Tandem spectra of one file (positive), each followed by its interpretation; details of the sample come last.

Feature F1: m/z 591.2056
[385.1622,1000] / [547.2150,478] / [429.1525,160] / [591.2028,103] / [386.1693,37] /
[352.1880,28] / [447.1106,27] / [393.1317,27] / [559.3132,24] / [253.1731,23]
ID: C27H36NaO13+; most likely C27H36O13 as [M+Na]+. No structure assigned. This ion alone may not settle the call. (p = 0.70). Observed at 95 s.
Fragment ions: 547.2150 = C26H36NaO11+ (loss of CO2); 591.2028 = C27H36NaO13+ (precursor)

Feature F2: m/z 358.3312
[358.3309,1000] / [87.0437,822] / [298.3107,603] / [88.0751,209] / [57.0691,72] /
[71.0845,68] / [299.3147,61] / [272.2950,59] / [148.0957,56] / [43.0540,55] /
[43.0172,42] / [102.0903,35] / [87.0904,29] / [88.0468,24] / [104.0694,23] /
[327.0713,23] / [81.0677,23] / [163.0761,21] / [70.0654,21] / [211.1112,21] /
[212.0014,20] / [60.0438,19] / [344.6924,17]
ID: Best ion formula, uncertain: C21H44NO3+. (p = 0.52). Observed at 109 s.
Structure candidates for C21H43NO3 [M+H]+, most likely first: CCCCCCCCCCCCCCCN(CCO)CCOC(C)=O (in silico) (0.10); something else (0.90)
Fragment ions: 43.0172 = C2H3O+; 43.0540 = C3H7+; 57.0691 = C4H9+; 71.0845 = C5H11+; 87.0437 = C4H7O2+; 88.0751 = C4H10NO+; 102.0903 = C5H12NO+; 148.0957 = C6H14NO3+; 272.2950 = C17H38NO+ (loss of C4H6O2); 298.3107 = C19H40NO+ (loss of C2H4O2); 358.3309 = C21H44NO3+ (precursor)

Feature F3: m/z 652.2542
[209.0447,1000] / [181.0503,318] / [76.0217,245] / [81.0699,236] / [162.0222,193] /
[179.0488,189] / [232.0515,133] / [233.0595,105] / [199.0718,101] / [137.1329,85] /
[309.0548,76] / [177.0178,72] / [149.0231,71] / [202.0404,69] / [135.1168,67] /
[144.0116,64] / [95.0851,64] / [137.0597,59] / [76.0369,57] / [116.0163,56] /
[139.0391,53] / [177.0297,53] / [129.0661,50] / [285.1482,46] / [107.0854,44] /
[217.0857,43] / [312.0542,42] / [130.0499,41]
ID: Best ion formula, uncertain: C30H42N3O11S+. Likely class: Carboxylic acids and derivatives. (p = 0.81). Observed at 96 s.
Fragment ions: 76.0217 = C2H6NS+; 81.0699 = C6H9+; 95.0851 = C7H11+; 107.0854 = C8H11+; 116.0163 = C4H6NOS+; 129.0661 = C5H9N2O2+; 130.0499 = C5H8NO3+; 135.1168 = C10H15+; 137.0597 = C8H9O2+; 137.1329 = C10H17+; 139.0391 = C7H7O3+; 144.0116 = C5H6NO2S+; 149.0231 = C8H5O3+; 162.0222 = C5H8NO3S+; 177.0178 = C9H5O4+; 177.0297 = C8H5N2O3+; 181.0503 = C9H9O4+; 199.0718 = C8H11N2O4+; 209.0447 = C10H9O5+; 217.0857 = C13H13O3+

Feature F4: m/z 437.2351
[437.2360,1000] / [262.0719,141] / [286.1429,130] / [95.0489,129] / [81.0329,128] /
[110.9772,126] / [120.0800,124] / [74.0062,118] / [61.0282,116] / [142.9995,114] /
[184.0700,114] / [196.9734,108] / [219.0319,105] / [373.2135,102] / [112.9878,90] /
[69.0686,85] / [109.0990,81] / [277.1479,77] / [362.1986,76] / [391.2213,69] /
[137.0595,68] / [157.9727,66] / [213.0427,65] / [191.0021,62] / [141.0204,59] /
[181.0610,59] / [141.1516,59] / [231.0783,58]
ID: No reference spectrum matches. No confident formula. Low-mass fragments fit 120.0800 C8H10N+, 69.0686 C5H9+, 61.0282 C2H5O2+. Possible markers: 120.0800 (phenylalanine immonium). Observed at 82 s.

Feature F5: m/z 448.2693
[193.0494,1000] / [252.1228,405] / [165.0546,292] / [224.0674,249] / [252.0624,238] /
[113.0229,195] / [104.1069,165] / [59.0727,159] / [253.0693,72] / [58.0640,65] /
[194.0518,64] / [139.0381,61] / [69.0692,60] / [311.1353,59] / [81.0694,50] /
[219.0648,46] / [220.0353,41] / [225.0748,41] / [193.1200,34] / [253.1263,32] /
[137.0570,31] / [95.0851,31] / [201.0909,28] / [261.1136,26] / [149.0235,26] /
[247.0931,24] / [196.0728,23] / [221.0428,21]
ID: Best ion formula, uncertain: C25H38NO6+. (p = 0.78). Observed at 93 s.
Fragment ions: 58.0640 = C3H8N+; 69.0692 = C5H9+; 81.0694 = C6H9+; 104.1069 = C5H14NO+; 113.0229 = C5H5O3+; 139.0381 = C7H7O3+; 165.0546 = C9H9O3+; 193.0494 = C10H9O4+; 219.0648 = C12H11O4+; 224.0674 = C11H12O5+•; 225.0748 = C11H13O5+; 252.0624 = C12H12O6+•; 252.1228 = C13H18NO4+; 253.0693 = C12H13O6+

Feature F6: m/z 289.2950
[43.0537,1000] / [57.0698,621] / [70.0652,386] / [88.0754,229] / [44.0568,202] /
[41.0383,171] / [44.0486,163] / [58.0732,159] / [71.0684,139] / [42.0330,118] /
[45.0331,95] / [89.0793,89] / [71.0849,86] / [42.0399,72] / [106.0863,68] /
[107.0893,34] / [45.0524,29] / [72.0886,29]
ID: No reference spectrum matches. No confident formula. Low-mass fragments fit 88.0754 C4H10NO+, 71.0849 C5H11+, 70.0652 C4H8N+, 57.0698 C4H9+, 45.0331 C2H5O+, 44.0486 C2H6N+, 43.0537 C3H7+, 42.0330 C2H4N+, 41.0383 C3H5+. Possible markers: 70.0652 (proline immonium). Observed at 96 s.

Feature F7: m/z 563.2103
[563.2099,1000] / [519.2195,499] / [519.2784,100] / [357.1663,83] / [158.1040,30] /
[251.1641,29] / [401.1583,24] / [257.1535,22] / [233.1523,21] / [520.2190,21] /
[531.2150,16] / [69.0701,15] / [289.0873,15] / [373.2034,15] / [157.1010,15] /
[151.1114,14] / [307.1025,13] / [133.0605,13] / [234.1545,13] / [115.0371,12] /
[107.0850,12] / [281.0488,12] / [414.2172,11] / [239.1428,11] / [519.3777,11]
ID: Best ion formula, uncertain: C26H36NaO12+. A better scan would help confirm this. (p = 0.78). Observed at 89 s.
Fragment ions: 251.1641 = C15H23O3+; 257.1535 = C17H21O2+; 519.2195 = C25H36NaO10+ (loss of CO2); 563.2099 = C26H36NaO12+ (precursor)

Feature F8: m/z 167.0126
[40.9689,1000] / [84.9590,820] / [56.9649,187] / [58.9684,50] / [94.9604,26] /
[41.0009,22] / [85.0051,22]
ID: Reads as inorganic or metal-containing ion. (p = 0.80). Observed at 21 s.

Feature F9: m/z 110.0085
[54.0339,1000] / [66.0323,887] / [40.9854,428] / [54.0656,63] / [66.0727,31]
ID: Best ion formula, uncertain: CH4NO5+. A better scan would help confirm this. Much of the strong signal is not assigned to this ion. Observed at 25 s.

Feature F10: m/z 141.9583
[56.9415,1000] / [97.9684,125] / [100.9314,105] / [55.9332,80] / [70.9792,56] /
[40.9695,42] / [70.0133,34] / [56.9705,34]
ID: Reads as inorganic or metal-containing ion. (p = 0.80). Observed at 19 s.

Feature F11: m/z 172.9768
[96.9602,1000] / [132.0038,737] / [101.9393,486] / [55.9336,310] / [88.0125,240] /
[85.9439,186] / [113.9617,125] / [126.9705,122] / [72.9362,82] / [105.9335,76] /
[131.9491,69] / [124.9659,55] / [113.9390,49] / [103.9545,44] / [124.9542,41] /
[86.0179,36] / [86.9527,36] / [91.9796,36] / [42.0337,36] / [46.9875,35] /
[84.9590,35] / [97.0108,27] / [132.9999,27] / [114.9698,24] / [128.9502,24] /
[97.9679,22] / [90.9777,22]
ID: Reads as inorganic or metal-containing ion. (p = 0.80). Observed at 3 s.

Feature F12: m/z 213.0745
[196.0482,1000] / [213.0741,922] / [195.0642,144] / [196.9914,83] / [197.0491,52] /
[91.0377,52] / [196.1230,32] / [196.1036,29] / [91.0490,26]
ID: [M+K]+ of C6H14N4O2; best candidate, uncertain: Arginine, NC(N)=NCCCC(N)C(=O)O. Likely class: Carboxylic acids and derivatives. This ion alone may not settle the call. (p = 0.64). Observed at 26 s.
Fragment ions: 195.0642 = C6H12KN4O+ (loss of H2O); 196.0482 = C6H11KN3O2+ (loss of NH3); 213.0741 = C6H14KN4O2+ (precursor)

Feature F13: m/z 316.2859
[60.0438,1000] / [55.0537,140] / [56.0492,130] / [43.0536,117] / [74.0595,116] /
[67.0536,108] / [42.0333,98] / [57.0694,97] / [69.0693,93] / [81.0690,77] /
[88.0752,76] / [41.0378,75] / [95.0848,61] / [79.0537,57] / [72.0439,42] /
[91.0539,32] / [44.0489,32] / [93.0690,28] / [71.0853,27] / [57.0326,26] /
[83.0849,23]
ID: C18H38NO3+; most likely C18H37NO3 as [M+H]+. No structure assigned. (p = 0.76). Observed at 99 s.
Fragment ions: 41.0378 = C3H5+; 42.0333 = C2H4N+; 43.0536 = C3H7+; 55.0537 = C4H7+; 56.0492 = C3H6N+; 57.0694 = C4H9+; 60.0438 = C2H6NO+; 67.0536 = C5H7+; 69.0693 = C5H9+; 72.0439 = C3H6NO+; 74.0595 = C3H8NO+; 79.0537 = C6H7+; 81.0690 = C6H9+; 88.0752 = C4H10NO+; 95.0848 = C7H11+

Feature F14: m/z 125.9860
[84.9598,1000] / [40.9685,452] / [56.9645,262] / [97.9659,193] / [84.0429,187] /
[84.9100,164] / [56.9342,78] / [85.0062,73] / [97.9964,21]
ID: Reads as inorganic or metal-containing ion. (p = 0.80). Observed at 60 s.

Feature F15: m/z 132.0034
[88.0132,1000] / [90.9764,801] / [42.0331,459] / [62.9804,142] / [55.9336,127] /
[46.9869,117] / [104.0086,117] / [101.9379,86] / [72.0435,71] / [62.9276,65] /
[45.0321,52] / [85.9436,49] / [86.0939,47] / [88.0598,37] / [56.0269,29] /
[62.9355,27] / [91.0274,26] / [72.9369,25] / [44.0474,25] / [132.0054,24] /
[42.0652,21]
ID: Reads as inorganic or metal-containing ion. A better scan would help confirm this. (p = 0.78). Observed at 16 s.

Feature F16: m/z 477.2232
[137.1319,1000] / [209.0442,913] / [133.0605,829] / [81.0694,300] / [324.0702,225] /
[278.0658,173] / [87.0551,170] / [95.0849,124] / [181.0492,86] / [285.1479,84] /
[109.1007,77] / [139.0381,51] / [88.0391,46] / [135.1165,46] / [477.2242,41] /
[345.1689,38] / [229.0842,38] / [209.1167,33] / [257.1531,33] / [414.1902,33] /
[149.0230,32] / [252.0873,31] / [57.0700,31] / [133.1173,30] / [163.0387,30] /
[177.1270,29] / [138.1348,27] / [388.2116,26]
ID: Best ion formula, uncertain: C24H33N2O8+. A better scan would help confirm this. (p = 0.76). Observed at 104 s.
Fragment ions: 81.0694 = C6H9+; 87.0551 = C3H7N2O+; 88.0391 = C3H6NO2+; 95.0849 = C7H11+; 109.1007 = C8H13+; 133.0605 = C4H9N2O3+; 135.1165 = C10H15+; 137.1319 = C10H17+; 139.0381 = C7H7O3+; 181.0492 = C9H9O4+; 209.0442 = C10H9O5+; 278.0658 = C13H12NO6+; 285.1479 = C18H21O3+; 324.0702 = C14H14NO8+; 477.2242 = C24H33N2O8+ (precursor)

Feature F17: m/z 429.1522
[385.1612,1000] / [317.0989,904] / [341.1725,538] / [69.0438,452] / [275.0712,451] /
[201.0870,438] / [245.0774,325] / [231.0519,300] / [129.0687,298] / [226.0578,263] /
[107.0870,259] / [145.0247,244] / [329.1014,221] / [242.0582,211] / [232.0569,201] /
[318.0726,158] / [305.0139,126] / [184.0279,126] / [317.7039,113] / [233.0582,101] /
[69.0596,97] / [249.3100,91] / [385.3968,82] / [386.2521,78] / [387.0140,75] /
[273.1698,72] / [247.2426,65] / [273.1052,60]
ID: Best ion formula, uncertain: C21H26NaO8+. A better scan would help confirm this. (p = 0.75). Observed at 110 s.
Fragment ions: 129.0687 = C10H9+; 145.0247 = C7H6NaO2+; 201.0870 = C11H14NaO2+; 232.0569 = C9H12O7+•; 242.0582 = C14H10O4+•; 245.0774 = C12H14NaO4+; 317.0989 = C15H18NaO6+; 385.1612 = C20H26NaO6+ (loss of CO2)

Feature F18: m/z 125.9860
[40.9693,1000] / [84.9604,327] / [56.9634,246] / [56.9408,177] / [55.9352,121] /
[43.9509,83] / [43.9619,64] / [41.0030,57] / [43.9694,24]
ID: Reads as inorganic or metal-containing ion. (p = 0.80). Observed at 23 s.

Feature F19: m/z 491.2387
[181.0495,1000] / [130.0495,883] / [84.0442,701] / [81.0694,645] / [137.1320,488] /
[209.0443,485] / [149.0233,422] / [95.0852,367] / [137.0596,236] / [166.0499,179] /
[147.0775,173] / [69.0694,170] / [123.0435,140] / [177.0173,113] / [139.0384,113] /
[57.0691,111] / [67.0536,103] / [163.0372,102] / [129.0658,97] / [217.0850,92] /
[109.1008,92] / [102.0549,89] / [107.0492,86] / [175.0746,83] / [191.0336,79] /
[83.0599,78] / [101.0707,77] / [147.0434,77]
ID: Best ion formula, uncertain: C25H35N2O8+. Likely class: Carboxylic acids and derivatives. (p = 0.81). Observed at 105 s.
Fragment ions: 57.0691 = C4H9+; 67.0536 = C5H7+; 69.0694 = C5H9+; 81.0694 = C6H9+; 83.0599 = C4H7N2+; 84.0442 = C4H6NO+; 95.0852 = C7H11+; 101.0707 = C4H9N2O+; 102.0549 = C4H8NO2+; 107.0492 = C7H7O+; 109.1008 = C8H13+; 123.0435 = C7H7O2+; 129.0658 = C5H9N2O2+; 130.0495 = C5H8NO3+; 137.0596 = C8H9O2+; 137.1320 = C10H17+; 139.0384 = C7H7O3+; 147.0434 = C9H7O2+; 149.0233 = C8H5O3+; 166.0499 = C8H8NO3+; 175.0746 = C11H11O2+; 177.0173 = C9H5O4+; 181.0495 = C9H9O4+; 191.0336 = C10H7O4+; 209.0443 = C10H9O5+; 217.0850 = C13H13O3+

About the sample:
Species: Thapsia garganica
Preparation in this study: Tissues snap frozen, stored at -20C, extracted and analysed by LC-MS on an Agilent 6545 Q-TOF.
Study: Thapsia Chemical Defense
